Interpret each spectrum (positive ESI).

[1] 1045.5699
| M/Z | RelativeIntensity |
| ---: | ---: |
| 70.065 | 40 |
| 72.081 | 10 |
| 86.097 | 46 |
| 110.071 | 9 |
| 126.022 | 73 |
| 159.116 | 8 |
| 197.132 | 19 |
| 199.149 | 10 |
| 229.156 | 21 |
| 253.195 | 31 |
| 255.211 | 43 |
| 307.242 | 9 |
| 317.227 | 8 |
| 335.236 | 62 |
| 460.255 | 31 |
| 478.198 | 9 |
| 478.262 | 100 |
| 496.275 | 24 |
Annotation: Ion formula probably C52H89N2O15S2+. Another ion of the same compound would help confirm this. (p = 0.58). RT 229 s.
Fragment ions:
  70.065 C4H8N+
  72.081 C4H10N+
  86.097 C5H12N+
  126.022 C2H8NO3S+
  159.116 C12H15+
  197.132 C15H17+
  199.149 C15H19+
  229.156 C11H21N2O3+
  253.195 C19H25+
  255.211 C19H27+

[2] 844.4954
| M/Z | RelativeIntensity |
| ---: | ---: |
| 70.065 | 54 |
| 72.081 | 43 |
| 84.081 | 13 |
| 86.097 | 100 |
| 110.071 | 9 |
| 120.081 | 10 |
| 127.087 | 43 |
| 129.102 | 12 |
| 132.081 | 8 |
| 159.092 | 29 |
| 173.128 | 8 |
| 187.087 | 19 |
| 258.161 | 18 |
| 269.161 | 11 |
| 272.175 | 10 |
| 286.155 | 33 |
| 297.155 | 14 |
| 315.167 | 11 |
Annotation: Ion formula probably C41H66N9O10+. Class: Polypeptides. This scan alone may not settle the call. (p = 0.87). RT 229 s.
Fragment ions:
  70.065 C4H8N+
  72.081 C4H10N+
  84.081 C5H10N+
  86.097 C5H12N+
  110.071 C5H8N3+
  120.081 C8H10N+
  127.087 C6H11N2O+
  132.081 C9H10N+
  159.092 C10H11N2+
  173.128 C8H17N2O2+
  187.087 C11H11N2O+
  258.161 C15H20N3O+
  272.175 C16H22N3O+
  286.155 C16H20N3O2+

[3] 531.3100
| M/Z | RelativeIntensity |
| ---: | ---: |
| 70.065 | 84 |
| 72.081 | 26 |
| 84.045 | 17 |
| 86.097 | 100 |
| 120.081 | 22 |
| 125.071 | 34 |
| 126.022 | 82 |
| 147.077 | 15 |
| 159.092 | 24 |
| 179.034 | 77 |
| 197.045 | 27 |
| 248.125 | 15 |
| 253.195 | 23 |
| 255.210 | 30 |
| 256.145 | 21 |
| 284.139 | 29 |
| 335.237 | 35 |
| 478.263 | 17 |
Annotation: C26H47N2O7S+; most likely C26H43NO7S as [M+NH4]+. No structure assigned. Class: Steroids and steroid derivatives. (p = 0.87). RT 229 s.
Fragment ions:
  70.065 C4H8N+
  72.081 C4H10N+
  84.045 C4H6NO+
  86.097 C5H12N+
  120.081 C8H10N+
  125.071 C6H9N2O+
  126.022 C2H8NO3S+
  147.077 C5H11N2O3+
  159.092 C10H11N2+
  179.034 C9H7O4+
  197.045 C9H9O5+
  253.195 C19H25+
  255.210 C19H27+
  256.145 C17H20O2+•
  478.263 C26H40NO5S+ (2 H2O + NH3 lost)

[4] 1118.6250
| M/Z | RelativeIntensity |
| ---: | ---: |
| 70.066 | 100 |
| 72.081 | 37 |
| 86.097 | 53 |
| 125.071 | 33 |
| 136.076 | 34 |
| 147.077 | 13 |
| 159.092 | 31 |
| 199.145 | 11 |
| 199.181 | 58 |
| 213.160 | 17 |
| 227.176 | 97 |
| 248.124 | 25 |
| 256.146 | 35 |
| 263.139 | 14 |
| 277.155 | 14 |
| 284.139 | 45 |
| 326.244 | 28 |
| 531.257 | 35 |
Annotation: Ion formula probably C56H84N11O13+. Class: Polypeptides. (p = 0.77). RT 230 s.
Fragment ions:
  70.066 C4H8N+
  72.081 C4H10N+
  86.097 C5H12N+
  125.071 C6H9N2O+
  136.076 C8H10NO+
  147.077 C5H11N2O3+
  159.092 C10H11N2+
  199.145 C10H19N2O2+
  199.181 C11H23N2O+
  213.160 C11H21N2O2+
  227.176 C12H23N2O2+
  248.124 C9H18N3O5+
  263.139 C14H19N2O3+
  277.155 C15H21N2O3+
  284.139 C16H18N3O2+
  326.244 C17H32N3O3+

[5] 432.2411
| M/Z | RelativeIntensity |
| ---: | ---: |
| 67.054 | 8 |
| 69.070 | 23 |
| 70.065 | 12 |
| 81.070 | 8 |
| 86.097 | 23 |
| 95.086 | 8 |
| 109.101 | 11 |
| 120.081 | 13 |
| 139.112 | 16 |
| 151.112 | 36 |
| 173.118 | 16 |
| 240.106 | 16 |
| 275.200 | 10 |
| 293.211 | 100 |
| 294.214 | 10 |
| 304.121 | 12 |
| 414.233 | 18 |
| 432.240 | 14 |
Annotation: Ion formula probably C21H38NO6S+. Another ion of the same compound would help confirm this. (p = 0.76). RT 231 s.
Fragment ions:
  67.054 C5H7+
  69.070 C5H9+
  70.065 C4H8N+
  81.070 C6H9+
  86.097 C5H12N+
  95.086 C7H11+
  109.101 C8H13+
  120.081 C8H10N+
  139.112 C9H15O+
  151.112 C10H15O+
  173.118 C9H17O3+
  240.106 C12H18NO2S+ (C9H20O4 lost)
  275.200 C18H27O2+ (C3H11NO4S lost)
  293.211 C18H29O3+ (C3H9NO3S lost)
  304.121 C13H22NO5S+ (C8H16O lost)
  414.233 C21H36NO5S+ (H2O lost)
  432.240 C21H38NO6S+ (precursor)

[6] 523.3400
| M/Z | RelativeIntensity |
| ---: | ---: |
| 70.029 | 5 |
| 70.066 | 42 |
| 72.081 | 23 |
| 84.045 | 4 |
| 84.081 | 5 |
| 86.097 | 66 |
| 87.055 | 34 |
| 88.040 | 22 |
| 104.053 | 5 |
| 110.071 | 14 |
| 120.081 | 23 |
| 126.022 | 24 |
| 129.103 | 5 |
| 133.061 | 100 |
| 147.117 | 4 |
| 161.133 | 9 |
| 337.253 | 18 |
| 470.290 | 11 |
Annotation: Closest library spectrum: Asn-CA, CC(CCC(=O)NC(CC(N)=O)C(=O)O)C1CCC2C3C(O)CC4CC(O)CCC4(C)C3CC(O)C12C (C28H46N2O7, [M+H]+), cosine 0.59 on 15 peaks; too weak to name it. Formula: undetermined. By mass alone: 161.133 C12H17+, 120.081 C8H10N+, 110.071 C5H8N3+, 88.040 C3H6NO2+, 87.055 C3H7N2O+, 86.097 C5H12N+, 84.081 C5H10N+, 72.081 C4H10N+, 70.066 C4H8N+. Commonly read as 120.081 (phenylalanine immonium), 86.097 (leucine or isoleucine immonium), 70.066 (proline immonium), though other structures fit. RT 232 s.

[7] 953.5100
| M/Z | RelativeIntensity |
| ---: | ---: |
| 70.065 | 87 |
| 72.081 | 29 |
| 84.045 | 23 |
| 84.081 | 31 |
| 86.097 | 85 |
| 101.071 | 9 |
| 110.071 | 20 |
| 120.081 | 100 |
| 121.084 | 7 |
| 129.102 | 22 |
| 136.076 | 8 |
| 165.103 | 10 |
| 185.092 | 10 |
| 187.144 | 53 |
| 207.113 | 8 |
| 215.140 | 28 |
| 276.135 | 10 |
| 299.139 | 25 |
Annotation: Ion formula probably C44H70N10NaO12+. Another ion of the same compound would help confirm this. (p = 0.82). RT 232 s.
Fragment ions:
  70.065 C4H8N+
  72.081 C4H10N+
  84.045 C4H6NO+
  84.081 C5H10N+
  86.097 C5H12N+
  101.071 C4H9N2O+
  110.071 C5H8N3+
  120.081 C8H10N+
  136.076 C8H10NO+
  165.103 C9H13N2O+
  185.092 C8H13N2O3+
  187.144 C9H19N2O2+
  207.113 C11H15N2O2+
  215.140 C10H19N2O3+
  276.135 C14H18N3O3+
  299.139 C17H19N2O3+

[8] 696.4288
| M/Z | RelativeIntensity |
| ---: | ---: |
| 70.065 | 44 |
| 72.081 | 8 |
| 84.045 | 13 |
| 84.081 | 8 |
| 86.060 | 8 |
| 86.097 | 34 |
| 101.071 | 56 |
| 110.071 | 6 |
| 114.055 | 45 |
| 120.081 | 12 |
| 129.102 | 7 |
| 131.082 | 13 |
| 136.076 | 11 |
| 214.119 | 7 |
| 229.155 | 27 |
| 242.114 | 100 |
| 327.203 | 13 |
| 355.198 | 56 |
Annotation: Ion formula probably C33H58N7O9+. (p = 0.69). RT 234 s.
Fragment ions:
  70.065 C4H8N+
  72.081 C4H10N+
  84.045 C4H6NO+
  84.081 C5H10N+
  86.060 C4H8NO+
  86.097 C5H12N+
  101.071 C4H9N2O+
  110.071 C5H8N3+
  114.055 C5H8NO2+
  120.081 C8H10N+
  131.082 C5H11N2O2+
  136.076 C8H10NO+
  214.119 C9H16N3O3+
  229.155 C11H21N2O3+
  242.114 C10H16N3O4+

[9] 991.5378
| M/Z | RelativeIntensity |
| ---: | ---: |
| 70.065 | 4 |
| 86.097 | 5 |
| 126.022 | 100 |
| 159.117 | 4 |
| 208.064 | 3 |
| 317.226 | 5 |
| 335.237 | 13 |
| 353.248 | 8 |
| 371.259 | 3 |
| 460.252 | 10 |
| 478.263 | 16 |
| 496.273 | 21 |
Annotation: Ion formula probably C52H83N2O12S2+. (p = 0.71). RT 234 s.
Fragment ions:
  70.065 C4H8N+
  86.097 C5H12N+
  126.022 C2H8NO3S+
  159.117 C12H15+
  460.252 C26H38NO4S+
  478.263 C26H40NO5S+
  496.273 C26H42NO6S+

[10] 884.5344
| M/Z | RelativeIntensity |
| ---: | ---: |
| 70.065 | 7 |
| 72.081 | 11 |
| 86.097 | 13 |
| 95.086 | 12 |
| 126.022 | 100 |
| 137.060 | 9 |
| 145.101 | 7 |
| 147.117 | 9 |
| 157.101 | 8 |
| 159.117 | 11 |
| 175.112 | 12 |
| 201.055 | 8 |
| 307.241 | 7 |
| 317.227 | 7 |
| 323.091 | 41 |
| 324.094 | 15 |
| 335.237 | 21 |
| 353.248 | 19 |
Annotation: Ion formula probably C42H82N3O12S2+. Another ion of the same compound would help confirm this. (p = 0.67). RT 234 s.
Fragment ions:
  70.065 C4H8N+
  72.081 C4H10N+
  86.097 C5H12N+
  95.086 C7H11+
  126.022 C2H8NO3S+
  137.060 C8H9O2+
  145.101 C11H13+
  147.117 C11H15+
  157.101 C12H13+
  159.117 C12H15+
  175.112 C12H15O+
  307.241 C15H35N2O2S+

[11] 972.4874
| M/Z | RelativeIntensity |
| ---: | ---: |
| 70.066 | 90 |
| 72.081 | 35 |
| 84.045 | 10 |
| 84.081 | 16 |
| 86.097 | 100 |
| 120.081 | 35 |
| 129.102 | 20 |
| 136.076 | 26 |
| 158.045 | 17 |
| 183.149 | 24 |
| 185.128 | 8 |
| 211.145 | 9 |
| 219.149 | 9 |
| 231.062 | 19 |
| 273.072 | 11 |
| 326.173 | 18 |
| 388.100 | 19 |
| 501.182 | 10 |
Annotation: Ion formula probably C50H67N8O12+. What was isolated is the M+1 isotope of that ion. (p = 0.66). RT 235 s.

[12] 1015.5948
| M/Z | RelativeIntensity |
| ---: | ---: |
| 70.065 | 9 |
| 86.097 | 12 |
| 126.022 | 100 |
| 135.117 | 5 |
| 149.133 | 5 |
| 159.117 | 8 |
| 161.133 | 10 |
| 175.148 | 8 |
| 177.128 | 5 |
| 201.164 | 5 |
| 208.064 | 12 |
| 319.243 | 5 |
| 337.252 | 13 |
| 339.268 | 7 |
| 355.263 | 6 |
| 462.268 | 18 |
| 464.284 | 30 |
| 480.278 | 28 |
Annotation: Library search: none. Formula: undetermined. By mass alone: 161.133 C12H17+, 159.117 C12H15+, 135.117 C10H15+, 86.097 C5H12N+, 70.065 C4H8N+. RT 235 s.

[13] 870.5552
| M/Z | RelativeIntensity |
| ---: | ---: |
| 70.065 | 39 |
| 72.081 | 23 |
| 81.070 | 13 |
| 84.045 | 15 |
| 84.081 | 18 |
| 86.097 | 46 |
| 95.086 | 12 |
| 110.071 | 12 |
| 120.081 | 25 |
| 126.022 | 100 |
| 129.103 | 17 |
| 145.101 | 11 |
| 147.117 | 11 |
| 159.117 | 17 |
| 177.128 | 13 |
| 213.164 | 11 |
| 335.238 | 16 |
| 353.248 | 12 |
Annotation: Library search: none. Formula: undetermined. By mass alone: 159.117 C12H15+, 147.117 C11H15+, 145.101 C11H13+, 120.081 C8H10N+, 110.071 C5H8N3+, 95.086 C7H11+, 86.097 C5H12N+, 84.081 C5H10N+, 84.045 C4H6NO+, 81.070 C6H9+, 72.081 C4H10N+, 70.065 C4H8N+. Commonly read as 120.081 (phenylalanine immonium), 86.097 (leucine or isoleucine immonium), 84.081 (lysine or pipecolate immonium), though other structures fit. RT 235 s.

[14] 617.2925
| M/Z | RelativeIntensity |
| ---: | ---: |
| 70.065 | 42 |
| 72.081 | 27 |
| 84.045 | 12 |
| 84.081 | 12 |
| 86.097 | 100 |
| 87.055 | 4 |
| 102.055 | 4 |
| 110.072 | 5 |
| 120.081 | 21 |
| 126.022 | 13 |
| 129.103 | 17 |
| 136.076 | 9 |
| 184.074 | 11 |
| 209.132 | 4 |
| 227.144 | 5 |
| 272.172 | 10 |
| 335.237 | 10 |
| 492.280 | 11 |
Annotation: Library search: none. Formula: undetermined. By mass alone: 136.076 C8H10NO+, 120.081 C8H10N+, 110.072 C5H8N3+, 86.097 C5H12N+, 84.081 C5H10N+, 84.045 C4H6NO+, 72.081 C4H10N+, 70.065 C4H8N+. Commonly read as 120.081 (phenylalanine immonium), 70.065 (proline immonium), though other structures fit. RT 236 s.

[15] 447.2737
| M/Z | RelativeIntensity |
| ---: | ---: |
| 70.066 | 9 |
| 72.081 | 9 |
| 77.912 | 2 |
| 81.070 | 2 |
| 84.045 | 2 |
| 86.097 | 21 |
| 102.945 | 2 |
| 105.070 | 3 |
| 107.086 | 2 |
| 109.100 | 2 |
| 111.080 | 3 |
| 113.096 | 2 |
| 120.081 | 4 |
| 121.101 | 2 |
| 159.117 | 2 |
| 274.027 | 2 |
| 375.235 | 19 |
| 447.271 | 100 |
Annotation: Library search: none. Formula: undetermined. By mass alone: 159.117 C12H15+, 121.101 C9H13+, 120.081 C8H10N+, 111.080 C7H11O+, 105.070 C8H9+, 86.097 C5H12N+, 84.045 C4H6NO+, 81.070 C6H9+, 72.081 C4H10N+, 70.066 C4H8N+. Commonly read as 120.081 (phenylalanine immonium), 86.097 (leucine or isoleucine immonium), 70.066 (proline immonium), though other structures fit. RT 237 s.

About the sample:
Sample origin: Mus musculus
Acquired on: Q Exactive
Study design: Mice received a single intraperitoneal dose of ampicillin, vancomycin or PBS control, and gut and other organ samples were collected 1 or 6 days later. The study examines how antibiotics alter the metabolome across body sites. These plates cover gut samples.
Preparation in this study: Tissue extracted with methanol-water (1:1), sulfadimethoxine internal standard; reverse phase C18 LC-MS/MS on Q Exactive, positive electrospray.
Extract: methanol-water (1:1)
Method: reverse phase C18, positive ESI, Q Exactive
Material: jejunum
Title: ABX 3D Mouse Plates 1-16
Keywords: 3DMouse
Repository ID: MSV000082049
